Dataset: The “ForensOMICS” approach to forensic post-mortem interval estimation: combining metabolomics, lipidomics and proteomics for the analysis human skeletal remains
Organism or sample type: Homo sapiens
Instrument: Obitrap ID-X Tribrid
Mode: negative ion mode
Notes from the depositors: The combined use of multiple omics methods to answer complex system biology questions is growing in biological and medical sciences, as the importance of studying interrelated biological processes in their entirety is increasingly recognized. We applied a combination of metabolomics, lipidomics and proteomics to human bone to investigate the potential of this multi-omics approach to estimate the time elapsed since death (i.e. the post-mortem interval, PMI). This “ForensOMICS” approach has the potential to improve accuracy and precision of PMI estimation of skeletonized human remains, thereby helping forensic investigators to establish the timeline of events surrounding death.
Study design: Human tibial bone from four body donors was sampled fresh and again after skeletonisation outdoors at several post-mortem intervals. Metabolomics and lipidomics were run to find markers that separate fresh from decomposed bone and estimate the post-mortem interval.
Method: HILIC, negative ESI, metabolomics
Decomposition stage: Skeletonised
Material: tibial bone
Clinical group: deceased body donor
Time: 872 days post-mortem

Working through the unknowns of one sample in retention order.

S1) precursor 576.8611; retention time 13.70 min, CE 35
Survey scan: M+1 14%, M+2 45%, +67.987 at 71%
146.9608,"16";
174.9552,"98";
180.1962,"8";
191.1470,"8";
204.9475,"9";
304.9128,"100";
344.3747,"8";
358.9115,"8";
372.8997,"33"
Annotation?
Likely inorganic or metal-containing ion.

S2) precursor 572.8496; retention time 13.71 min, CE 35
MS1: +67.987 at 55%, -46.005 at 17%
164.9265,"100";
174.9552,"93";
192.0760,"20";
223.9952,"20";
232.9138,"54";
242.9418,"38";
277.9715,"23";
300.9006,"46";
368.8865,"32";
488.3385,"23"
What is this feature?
Likely inorganic or metal-containing ion.

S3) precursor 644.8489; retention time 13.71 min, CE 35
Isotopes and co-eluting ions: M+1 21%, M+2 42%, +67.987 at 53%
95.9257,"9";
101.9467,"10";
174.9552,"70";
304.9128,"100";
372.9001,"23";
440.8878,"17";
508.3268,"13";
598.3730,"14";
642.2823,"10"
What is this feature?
Likely inorganic or metal-containing ion.

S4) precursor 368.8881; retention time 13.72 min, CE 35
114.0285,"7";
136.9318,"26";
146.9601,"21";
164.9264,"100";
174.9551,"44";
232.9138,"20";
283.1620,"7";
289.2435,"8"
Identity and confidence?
Likely inorganic or metal-containing ion. The spectrum may be mixed.

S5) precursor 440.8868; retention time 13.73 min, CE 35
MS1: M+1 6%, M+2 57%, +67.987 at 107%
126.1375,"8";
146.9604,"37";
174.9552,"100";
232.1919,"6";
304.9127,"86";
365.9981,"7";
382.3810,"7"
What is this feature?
Likely inorganic or metal-containing ion. This scan alone may not settle the call.

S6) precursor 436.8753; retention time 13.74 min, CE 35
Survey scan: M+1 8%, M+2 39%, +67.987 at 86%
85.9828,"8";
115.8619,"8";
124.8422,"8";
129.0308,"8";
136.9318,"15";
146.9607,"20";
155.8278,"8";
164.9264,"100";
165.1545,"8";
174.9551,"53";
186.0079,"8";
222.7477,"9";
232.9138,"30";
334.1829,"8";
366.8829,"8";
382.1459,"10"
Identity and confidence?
Likely inorganic or metal-containing ion.

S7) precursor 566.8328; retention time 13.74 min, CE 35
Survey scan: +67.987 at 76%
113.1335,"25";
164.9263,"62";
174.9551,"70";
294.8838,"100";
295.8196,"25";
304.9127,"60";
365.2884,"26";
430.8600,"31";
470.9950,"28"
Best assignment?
Likely inorganic or metal-containing ion.

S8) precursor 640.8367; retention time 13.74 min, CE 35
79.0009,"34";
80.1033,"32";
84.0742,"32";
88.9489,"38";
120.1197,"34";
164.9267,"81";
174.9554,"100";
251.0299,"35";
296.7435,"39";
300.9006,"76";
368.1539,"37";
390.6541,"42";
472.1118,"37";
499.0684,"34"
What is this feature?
Likely inorganic or metal-containing ion. This scan alone may not settle the call. The spectrum may be mixed.

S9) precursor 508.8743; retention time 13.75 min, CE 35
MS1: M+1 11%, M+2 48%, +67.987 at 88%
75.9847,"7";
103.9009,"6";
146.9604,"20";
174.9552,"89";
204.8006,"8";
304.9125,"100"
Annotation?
Likely inorganic or metal-containing ion.

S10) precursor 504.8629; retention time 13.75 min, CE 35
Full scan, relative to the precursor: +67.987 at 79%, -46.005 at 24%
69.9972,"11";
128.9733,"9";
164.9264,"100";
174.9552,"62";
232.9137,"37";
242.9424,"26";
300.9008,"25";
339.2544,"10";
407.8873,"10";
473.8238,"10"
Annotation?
Likely inorganic or metal-containing ion.

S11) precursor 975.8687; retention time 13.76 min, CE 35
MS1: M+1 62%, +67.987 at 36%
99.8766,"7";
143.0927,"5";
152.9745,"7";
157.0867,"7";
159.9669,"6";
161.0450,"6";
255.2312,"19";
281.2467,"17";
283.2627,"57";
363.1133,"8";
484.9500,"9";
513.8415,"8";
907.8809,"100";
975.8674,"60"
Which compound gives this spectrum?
Formula: undetermined. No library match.

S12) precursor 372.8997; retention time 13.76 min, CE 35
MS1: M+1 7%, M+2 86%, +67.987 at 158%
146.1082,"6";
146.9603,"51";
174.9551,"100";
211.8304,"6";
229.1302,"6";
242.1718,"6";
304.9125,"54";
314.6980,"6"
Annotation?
Likely inorganic or metal-containing ion.

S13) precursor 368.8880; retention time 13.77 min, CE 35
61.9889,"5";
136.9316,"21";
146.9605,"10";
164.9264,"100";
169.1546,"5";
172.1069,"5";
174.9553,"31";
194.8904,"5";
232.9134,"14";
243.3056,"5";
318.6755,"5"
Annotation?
Likely inorganic or metal-containing ion. The spectrum may be mixed.

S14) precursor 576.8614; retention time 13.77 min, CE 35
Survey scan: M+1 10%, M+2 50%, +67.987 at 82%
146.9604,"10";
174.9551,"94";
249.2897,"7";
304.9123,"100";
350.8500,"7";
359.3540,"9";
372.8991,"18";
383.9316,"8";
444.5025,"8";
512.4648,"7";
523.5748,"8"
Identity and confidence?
Likely inorganic or metal-containing ion.

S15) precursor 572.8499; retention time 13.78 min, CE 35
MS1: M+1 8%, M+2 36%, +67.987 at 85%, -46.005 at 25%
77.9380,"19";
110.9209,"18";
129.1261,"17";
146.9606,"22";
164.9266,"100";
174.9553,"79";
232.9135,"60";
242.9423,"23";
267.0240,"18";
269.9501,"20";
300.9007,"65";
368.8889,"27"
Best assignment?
Likely inorganic or metal-containing ion.

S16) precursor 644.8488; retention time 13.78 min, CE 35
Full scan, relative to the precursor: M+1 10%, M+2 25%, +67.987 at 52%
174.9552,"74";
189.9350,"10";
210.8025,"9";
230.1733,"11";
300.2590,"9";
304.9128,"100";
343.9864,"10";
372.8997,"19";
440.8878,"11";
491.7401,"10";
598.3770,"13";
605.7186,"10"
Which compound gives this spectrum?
Likely inorganic or metal-containing ion.

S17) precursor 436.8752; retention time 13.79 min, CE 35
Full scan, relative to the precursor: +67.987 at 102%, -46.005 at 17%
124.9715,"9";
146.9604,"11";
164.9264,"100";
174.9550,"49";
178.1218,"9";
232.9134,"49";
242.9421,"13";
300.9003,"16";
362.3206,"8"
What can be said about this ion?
Likely inorganic or metal-containing ion.

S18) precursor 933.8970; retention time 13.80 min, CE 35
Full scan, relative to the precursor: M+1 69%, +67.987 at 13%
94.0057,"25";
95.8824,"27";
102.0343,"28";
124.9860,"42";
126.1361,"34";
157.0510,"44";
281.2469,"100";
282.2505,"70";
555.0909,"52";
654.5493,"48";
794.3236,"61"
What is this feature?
Formula: undetermined. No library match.

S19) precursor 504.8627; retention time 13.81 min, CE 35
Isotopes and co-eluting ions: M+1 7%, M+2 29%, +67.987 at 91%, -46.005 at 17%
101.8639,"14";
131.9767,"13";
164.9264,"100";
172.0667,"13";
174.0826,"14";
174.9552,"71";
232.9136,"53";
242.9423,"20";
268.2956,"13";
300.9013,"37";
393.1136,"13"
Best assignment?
Likely inorganic or metal-containing ion.
